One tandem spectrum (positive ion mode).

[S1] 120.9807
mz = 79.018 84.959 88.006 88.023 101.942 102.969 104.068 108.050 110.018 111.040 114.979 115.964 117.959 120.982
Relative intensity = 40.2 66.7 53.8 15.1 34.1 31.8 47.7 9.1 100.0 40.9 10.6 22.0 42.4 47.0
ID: Precursor loses H2O to 102.969, 2 H2O to 84.959. Formula: undetermined. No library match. RT 46 s.

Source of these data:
Source given for the study: Homo sapiens
Mass spectrometer: maXis
Preparation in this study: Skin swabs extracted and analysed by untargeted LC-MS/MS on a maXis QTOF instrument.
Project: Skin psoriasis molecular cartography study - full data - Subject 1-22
Tags: Skin, Psoriasis
